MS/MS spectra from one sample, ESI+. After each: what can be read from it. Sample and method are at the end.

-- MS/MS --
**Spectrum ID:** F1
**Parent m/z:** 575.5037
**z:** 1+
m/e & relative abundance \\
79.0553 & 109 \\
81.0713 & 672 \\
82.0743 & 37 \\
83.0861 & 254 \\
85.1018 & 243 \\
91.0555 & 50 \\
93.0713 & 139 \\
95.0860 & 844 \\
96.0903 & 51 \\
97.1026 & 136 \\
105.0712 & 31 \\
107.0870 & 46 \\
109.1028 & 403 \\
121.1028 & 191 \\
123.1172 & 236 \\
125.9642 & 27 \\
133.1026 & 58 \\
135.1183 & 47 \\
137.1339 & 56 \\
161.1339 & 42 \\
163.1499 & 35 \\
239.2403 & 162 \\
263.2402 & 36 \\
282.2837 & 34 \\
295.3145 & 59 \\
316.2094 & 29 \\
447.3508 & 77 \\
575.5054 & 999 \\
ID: Ion formula probably C37H67O4+. The call may need more than this one scan. It comes off at 7.1 min.

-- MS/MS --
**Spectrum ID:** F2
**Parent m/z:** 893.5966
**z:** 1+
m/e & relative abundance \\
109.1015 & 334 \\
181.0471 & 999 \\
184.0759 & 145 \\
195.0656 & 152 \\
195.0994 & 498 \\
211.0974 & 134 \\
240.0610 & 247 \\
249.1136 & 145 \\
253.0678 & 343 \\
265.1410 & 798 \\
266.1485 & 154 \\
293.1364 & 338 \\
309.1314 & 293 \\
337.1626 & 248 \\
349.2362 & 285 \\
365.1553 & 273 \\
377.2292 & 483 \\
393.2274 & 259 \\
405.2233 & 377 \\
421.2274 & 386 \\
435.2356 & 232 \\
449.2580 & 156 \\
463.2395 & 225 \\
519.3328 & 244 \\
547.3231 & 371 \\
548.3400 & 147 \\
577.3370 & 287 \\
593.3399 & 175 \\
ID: Fragments with one fitting formula: 109.1015 C8H13+. It comes off at 7.1 min.

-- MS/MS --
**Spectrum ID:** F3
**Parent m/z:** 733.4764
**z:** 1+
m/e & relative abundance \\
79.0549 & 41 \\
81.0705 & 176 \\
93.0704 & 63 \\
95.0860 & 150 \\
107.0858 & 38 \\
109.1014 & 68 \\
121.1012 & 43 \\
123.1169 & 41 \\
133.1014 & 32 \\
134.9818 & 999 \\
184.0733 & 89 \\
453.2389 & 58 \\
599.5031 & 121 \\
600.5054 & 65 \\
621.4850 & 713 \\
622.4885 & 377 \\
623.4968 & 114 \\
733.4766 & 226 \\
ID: Tentatively CCCCCC=CCC=CCCCCCCCC(=O)OCC(COP(=O)(O)OC)OC(=O)CCCCCCCC=CCC=CCCCCC or a related isomer (C40H71O8P, [M+Na]+). A better scan would help confirm this. It comes off at 7.2 min.
Structure candidates for C40H71O8P [M+Na]+, most likely first: CCCCCC=CCC=CCCCCCCCC(=O)OCC(COP(=O)(O)OC)OC(=O)CCCCCCCC=CCC=CCCCCC (54%); CCC=CCC=CCC=CCCCCCCCCCC(=O)OC(COC(=O)CCCCCCCC=CCCCCCC)COP(=O)(O)OC (3%); something else (43%)
Assigned peaks: 79.0549 C6H7+; 81.0705 C6H9+; 93.0704 C7H9+; 95.0860 C7H11+; 109.1014 C8H13+; 121.1012 C9H13+; 123.1169 C9H15+; 134.9818 CH5NaO4P+; 453.2389 C22H39NaO6P+; 733.4766 C40H71NaO8P+ precursor

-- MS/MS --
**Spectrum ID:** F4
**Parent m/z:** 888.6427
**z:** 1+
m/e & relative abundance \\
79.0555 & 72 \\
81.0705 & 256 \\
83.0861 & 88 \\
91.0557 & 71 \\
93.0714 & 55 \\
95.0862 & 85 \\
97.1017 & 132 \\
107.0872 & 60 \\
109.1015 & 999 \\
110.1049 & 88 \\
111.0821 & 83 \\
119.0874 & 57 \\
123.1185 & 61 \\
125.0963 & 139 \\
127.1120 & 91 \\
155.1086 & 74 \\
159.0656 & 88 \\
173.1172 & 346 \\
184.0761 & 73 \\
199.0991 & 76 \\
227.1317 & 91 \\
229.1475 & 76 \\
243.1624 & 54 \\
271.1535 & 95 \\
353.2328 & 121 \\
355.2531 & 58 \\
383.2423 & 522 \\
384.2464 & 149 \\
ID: Ion formula probably C48H90NO13+. It comes off at 7.2 min.
Assigned peaks: 81.0705 C6H9+; 83.0861 C6H11+; 95.0862 C7H11+; 97.1017 C7H13+; 109.1015 C8H13+; 125.0963 C8H13O+; 127.1120 C8H15O+; 159.0656 C7H11O4+; 173.1172 C9H17O3+; 184.0761 C12H10NO+; 271.1535 C14H23O5+; 353.2328 C20H33O5+; 383.2423 C21H35O6+

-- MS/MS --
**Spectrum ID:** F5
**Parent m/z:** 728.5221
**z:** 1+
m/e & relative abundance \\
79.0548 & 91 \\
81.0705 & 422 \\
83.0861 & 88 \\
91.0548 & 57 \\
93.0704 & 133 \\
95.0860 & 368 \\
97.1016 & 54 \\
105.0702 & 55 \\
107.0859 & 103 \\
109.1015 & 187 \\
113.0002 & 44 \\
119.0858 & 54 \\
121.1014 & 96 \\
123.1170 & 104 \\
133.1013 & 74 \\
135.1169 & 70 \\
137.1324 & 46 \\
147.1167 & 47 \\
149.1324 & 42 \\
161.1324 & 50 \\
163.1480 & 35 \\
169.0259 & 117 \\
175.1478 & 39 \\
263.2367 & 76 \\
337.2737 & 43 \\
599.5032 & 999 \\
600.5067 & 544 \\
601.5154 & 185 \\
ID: Ion formula probably C40H75NO8P+. It comes off at 7.2 min.
Assigned peaks: 79.0548 C6H7+; 81.0705 C6H9+; 83.0861 C6H11+; 91.0548 C7H7+; 93.0704 C7H9+; 95.0860 C7H11+; 97.1016 C7H13+; 105.0702 C8H9+; 107.0859 C8H11+; 109.1015 C8H13+; 113.0002 CH6O4P+; 119.0858 C9H11+; 121.1014 C9H13+; 123.1170 C9H15+; 133.1013 C10H13+; 135.1169 C10H15+; 137.1324 C10H17+; 147.1167 C11H15+; 149.1324 C11H17+; 161.1324 C12H17+; 169.0259 C4H10O5P+; 263.2367 C18H31O+; 337.2737 C21H37O3+; 599.5032 C39H67O4+

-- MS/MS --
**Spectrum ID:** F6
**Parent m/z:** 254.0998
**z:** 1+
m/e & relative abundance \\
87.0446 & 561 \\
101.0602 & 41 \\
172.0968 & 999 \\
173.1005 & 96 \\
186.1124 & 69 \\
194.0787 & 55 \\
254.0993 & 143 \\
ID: Tentatively 2-[acetyl(2-acetyloxyethyl)amino]ethyl acetate, CC(=O)OCCN(CCOC(C)=O)C(C)=O (C10H17NO5, [M+Na]+). Likely class: Carboxylic acids and derivatives. It comes off at 7.2 min.
Structure candidates for C10H17NO5 [M+Na]+, most likely first: 2-[acetyl(2-acetyloxyethyl)amino]ethyl acetate, CC(=O)OCCN(CCOC(C)=O)C(C)=O (65%); something else (35%)
Assigned peaks: 87.0446 C4H7O2+; 101.0602 C5H9O2+; 172.0968 C8H14NO3+; 186.1124 C9H16NO3+; 194.0787 C8H13NNaO3+; 254.0993 C10H17NNaO5+ precursor

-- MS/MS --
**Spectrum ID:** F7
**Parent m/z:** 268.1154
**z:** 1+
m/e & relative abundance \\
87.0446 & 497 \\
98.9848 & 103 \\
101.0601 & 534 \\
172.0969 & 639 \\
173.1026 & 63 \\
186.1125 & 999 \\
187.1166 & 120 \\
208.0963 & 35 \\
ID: Likely formula C11H19NO5 ([M+Na]+, ion C11H19NNaO5+). Likely class: Carboxylic acids and derivatives. Another ion of the same compound would help confirm this. It comes off at 7.2 min.
Assigned peaks: 87.0446 C4H7O2+; 101.0601 C5H9O2+; 172.0969 C8H14NO3+; 186.1125 C9H16NO3+

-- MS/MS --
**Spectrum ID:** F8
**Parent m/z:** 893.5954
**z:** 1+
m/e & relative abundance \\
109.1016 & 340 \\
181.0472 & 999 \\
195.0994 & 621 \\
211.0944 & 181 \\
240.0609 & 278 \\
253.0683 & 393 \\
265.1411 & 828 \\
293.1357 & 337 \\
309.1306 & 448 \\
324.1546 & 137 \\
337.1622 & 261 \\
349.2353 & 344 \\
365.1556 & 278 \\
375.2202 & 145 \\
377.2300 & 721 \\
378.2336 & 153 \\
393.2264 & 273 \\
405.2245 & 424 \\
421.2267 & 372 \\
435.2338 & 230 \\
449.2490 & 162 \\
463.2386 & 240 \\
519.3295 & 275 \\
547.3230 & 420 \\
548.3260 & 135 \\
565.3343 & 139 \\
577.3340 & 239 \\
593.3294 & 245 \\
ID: Fragments with one fitting formula: 109.1016 C8H13+. It comes off at 7.2 min.

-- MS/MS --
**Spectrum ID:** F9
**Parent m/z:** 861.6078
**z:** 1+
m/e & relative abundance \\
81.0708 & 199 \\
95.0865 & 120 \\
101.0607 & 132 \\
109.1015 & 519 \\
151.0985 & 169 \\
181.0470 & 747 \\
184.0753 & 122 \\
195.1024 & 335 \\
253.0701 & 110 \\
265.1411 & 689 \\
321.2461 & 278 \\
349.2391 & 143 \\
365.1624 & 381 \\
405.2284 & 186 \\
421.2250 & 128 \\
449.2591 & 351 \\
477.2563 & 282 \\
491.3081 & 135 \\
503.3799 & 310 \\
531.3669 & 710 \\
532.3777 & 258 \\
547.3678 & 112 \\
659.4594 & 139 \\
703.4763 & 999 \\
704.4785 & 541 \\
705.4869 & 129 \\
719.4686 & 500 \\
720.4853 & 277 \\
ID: Fragments with one fitting formula: 109.1015 C8H13+, 95.0865 C7H11+, 81.0708 C6H9+. It comes off at 7.2 min.

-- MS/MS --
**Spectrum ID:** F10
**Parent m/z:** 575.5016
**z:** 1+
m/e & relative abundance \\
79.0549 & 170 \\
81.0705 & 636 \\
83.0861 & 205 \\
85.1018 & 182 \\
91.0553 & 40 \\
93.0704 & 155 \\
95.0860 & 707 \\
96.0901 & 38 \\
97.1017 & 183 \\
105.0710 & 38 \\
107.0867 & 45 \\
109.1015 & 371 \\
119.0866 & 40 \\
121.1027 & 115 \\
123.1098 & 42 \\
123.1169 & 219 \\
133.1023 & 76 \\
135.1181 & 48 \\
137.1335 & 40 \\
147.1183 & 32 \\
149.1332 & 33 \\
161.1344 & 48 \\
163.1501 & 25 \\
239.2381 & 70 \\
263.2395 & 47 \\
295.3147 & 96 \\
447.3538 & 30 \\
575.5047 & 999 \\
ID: Ion formula probably C37H67O4+. The call may need more than this one scan. It comes off at 7.2 min.
Assigned peaks: 79.0549 C6H7+; 81.0705 C6H9+; 83.0861 C6H11+; 85.1018 C6H13+; 91.0553 C7H7+; 93.0704 C7H9+; 95.0860 C7H11+; 97.1017 C7H13+; 105.0710 C8H9+; 107.0867 C8H11+; 109.1015 C8H13+; 119.0866 C9H11+; 123.1169 C9H15+; 133.1023 C10H13+; 135.1181 C10H15+; 137.1335 C10H17+; 149.1332 C11H17+; 239.2381 C16H31O+; 575.5047 C37H67O4+ precursor

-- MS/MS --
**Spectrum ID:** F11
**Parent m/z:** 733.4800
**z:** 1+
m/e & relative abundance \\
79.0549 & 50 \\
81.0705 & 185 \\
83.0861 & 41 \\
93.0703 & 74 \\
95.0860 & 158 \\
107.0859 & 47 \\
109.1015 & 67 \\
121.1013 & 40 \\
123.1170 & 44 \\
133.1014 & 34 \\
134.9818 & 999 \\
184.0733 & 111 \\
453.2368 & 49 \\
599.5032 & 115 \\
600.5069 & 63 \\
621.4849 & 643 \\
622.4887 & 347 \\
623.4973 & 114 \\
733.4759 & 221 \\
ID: Tentatively CCCCCC=CCC=CCCCCCCCC(=O)OCC(COP(=O)(O)OC)OC(=O)CCCCCCCC=CCC=CCCCCC or a related isomer (C40H71O8P, [M+Na]+). A better scan would help confirm this. It comes off at 7.3 min.
Structure candidates for C40H71O8P [M+Na]+, most likely first: CCCCCC=CCC=CCCCCCCCC(=O)OCC(COP(=O)(O)OC)OC(=O)CCCCCCCC=CCC=CCCCCC (58%); CCC=CCC=CCC=CCCCCCCCCCC(=O)OC(COC(=O)CCCCCCCC=CCCCCCC)COP(=O)(O)OC (3%); something else (39%)
Assigned peaks: 79.0549 C6H7+; 81.0705 C6H9+; 83.0861 C6H11+; 93.0703 C7H9+; 95.0860 C7H11+; 107.0859 C8H11+; 109.1015 C8H13+; 123.1170 C9H15+; 134.9818 CH5NaO4P+; 184.0733 C9H12O4+•; 453.2368 C22H39NaO6P+; 733.4759 C40H71NaO8P+ precursor

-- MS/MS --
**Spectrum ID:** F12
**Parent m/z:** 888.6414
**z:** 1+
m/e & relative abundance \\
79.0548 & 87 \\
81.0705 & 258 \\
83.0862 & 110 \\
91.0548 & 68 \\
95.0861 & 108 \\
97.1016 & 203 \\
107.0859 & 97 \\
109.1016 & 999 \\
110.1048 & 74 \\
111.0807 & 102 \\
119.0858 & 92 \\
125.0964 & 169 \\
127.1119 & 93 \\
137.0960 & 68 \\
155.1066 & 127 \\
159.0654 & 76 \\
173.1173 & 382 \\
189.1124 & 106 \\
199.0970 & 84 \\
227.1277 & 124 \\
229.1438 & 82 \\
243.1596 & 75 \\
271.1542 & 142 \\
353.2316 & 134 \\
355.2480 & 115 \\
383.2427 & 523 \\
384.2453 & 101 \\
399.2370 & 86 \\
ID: Ion formula probably C48H90NO13+. It comes off at 7.3 min.
Assigned peaks: 79.0548 C6H7+; 81.0705 C6H9+; 83.0862 C6H11+; 91.0548 C7H7+; 95.0861 C7H11+; 97.1016 C7H13+; 107.0859 C8H11+; 109.1016 C8H13+; 111.0807 C7H11O+; 119.0858 C9H11+; 125.0964 C8H13O+; 127.1119 C8H15O+; 137.0960 C9H13O+; 155.1066 C9H15O2+; 159.0654 C7H11O4+; 173.1173 C9H17O3+; 189.1124 C9H17O4+; 199.0970 C10H15O4+; 227.1277 C12H19O4+; 229.1438 C12H21O4+; 243.1596 C13H23O4+; 271.1542 C14H23O5+; 353.2316 C20H33O5+; 355.2480 C20H35O5+; 383.2427 C21H35O6+; 399.2370 C21H35O7+

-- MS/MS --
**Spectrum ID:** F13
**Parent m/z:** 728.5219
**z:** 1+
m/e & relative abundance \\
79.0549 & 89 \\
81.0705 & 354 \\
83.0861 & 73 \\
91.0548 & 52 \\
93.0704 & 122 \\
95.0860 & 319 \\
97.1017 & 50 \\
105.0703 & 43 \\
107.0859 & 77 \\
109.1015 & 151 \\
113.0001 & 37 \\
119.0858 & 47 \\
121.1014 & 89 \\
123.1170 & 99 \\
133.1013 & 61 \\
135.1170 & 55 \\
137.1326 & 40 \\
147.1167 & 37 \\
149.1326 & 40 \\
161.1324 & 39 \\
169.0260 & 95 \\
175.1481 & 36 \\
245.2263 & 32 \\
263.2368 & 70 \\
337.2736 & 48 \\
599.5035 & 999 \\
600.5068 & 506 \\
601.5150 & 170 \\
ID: Ion formula probably C40H75NO8P+. It comes off at 7.3 min.
Assigned peaks: 79.0549 C6H7+; 81.0705 C6H9+; 83.0861 C6H11+; 91.0548 C7H7+; 93.0704 C7H9+; 95.0860 C7H11+; 97.1017 C7H13+; 105.0703 C8H9+; 107.0859 C8H11+; 109.1015 C8H13+; 119.0858 C9H11+; 121.1014 C9H13+; 123.1170 C9H15+; 133.1013 C10H13+; 135.1170 C10H15+; 149.1326 C11H17+; 169.0260 C4H10O5P+; 263.2368 C18H31O+; 337.2736 C21H37O3+; 599.5035 C39H67O4+

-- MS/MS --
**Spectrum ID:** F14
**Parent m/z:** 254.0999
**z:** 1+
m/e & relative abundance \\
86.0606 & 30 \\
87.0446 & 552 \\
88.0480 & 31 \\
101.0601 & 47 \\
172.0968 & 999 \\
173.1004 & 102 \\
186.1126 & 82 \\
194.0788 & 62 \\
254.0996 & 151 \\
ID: Tentatively 2-[acetyl(2-acetyloxyethyl)amino]ethyl acetate, CC(=O)OCCN(CCOC(C)=O)C(C)=O (C10H17NO5, [M+Na]+). Likely class: Carboxylic acids and derivatives. It comes off at 7.3 min.
Structure candidates for C10H17NO5 [M+Na]+, most likely first: 2-[acetyl(2-acetyloxyethyl)amino]ethyl acetate, CC(=O)OCCN(CCOC(C)=O)C(C)=O (65%); something else (35%)
Assigned peaks: 87.0446 C4H7O2+; 101.0601 C5H9O2+; 172.0968 C8H14NO3+; 186.1126 C9H16NO3+; 194.0788 C8H13NNaO3+; 254.0996 C10H17NNaO5+ precursor

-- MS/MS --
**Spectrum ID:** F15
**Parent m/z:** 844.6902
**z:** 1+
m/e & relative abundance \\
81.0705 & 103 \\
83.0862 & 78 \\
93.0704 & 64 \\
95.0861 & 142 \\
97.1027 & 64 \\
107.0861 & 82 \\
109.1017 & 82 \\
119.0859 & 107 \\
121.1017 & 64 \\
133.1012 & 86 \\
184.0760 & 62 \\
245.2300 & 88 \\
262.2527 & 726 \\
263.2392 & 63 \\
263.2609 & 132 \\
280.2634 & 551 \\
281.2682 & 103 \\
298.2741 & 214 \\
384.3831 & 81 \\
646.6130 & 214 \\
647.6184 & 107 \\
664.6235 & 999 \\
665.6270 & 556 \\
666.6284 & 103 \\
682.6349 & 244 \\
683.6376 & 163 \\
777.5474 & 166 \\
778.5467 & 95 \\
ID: A weak lead: HexCer 42:1;O4, C48H93NO10, [M+H]+. It comes off at 7.3 min.
Assigned peaks: 81.0705 C6H9+; 83.0862 C6H11+; 93.0704 C7H9+; 95.0861 C7H11+; 107.0861 C8H11+; 109.1017 C8H13+; 119.0859 C9H11+; 121.1017 C9H13+; 133.1012 C10H13+; 184.0760 C12H10NO+; 262.2527 C18H32N+; 280.2634 C18H34NO+; 298.2741 C18H36NO2+; 384.3831 C24H50NO2+; 646.6130 C42H80NO3+; 664.6235 C42H82NO4+; 665.6270 C46H81O2+; 682.6349 C42H84NO5+; 683.6376 C46H83O3+

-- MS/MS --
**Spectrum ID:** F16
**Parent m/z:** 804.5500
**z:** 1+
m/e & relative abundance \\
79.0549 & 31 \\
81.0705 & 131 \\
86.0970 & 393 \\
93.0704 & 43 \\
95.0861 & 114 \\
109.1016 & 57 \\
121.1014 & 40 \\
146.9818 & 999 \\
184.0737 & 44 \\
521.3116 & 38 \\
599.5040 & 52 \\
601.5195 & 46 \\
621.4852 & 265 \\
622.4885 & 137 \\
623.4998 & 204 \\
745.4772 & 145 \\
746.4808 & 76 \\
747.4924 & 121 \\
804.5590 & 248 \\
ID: A weak lead: PC 36:4, C44H80NO8P, [M+Na]+. It comes off at 7.3 min.
Assigned peaks: 81.0705 C6H9+; 86.0970 C5H12N+; 93.0704 C7H9+; 95.0861 C7H11+; 109.1016 C8H13+; 121.1014 C9H13+; 146.9818 C2H5NaO4P+; 745.4772 C41H71NaO8P+; 747.4924 C41H73NaO8P+; 804.5590 C44H80NNaO8P+ precursor

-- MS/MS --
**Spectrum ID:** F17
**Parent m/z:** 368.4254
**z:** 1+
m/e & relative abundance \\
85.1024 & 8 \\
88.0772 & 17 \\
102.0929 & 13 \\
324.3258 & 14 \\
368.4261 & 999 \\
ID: Ion formula probably C25H54N+. A better scan would help confirm this. It comes off at 7.3 min.

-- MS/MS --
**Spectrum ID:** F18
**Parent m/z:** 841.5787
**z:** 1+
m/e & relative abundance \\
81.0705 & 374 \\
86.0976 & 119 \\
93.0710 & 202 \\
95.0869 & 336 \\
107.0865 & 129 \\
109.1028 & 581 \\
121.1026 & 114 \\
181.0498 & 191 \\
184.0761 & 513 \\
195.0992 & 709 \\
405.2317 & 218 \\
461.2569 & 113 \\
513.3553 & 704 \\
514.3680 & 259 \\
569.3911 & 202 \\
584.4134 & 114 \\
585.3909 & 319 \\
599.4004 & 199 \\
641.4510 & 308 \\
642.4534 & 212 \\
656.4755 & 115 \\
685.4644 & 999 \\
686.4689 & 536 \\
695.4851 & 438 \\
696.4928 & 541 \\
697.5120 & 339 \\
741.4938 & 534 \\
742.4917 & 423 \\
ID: Fragments with one fitting formula: 107.0865 C8H11+, 81.0705 C6H9+. It comes off at 7.4 min.

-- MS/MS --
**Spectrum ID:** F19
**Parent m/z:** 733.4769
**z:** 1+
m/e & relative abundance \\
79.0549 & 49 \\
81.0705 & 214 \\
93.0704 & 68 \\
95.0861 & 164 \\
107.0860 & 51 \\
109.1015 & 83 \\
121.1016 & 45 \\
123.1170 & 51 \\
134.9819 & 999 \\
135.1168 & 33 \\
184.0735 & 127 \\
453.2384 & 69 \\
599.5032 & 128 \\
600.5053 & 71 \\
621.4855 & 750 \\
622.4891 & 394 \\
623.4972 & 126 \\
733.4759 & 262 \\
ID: Tentatively CCCCCC=CCC=CCCCCCCCC(=O)OCC(COP(=O)(O)OC)OC(=O)CCCCCCCC=CCC=CCCCCC or a related isomer (C40H71O8P, [M+Na]+). A better scan would help confirm this. It comes off at 7.4 min.
Structure candidates for C40H71O8P [M+Na]+, most likely first: CCCCCC=CCC=CCCCCCCCC(=O)OCC(COP(=O)(O)OC)OC(=O)CCCCCCCC=CCC=CCCCCC (58%); CCC=CCC=CCC=CCCCCCCCCCC(=O)OC(COC(=O)CCCCCCCC=CCCCCCC)COP(=O)(O)OC (3%); something else (39%)
Assigned peaks: 79.0549 C6H7+; 81.0705 C6H9+; 93.0704 C7H9+; 95.0861 C7H11+; 107.0860 C8H11+; 109.1015 C8H13+; 121.1016 C9H13+; 123.1170 C9H15+; 134.9819 CH5NaO4P+; 184.0735 C9H12O4+•; 453.2384 C22H39NaO6P+; 733.4759 C40H71NaO8P+ precursor

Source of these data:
Organism or sample type: Zea mays
Instrument: Q-Exactive
Health: infected
Method: Q-Exactive LC-MS/MS
Project: 3D-Maize I
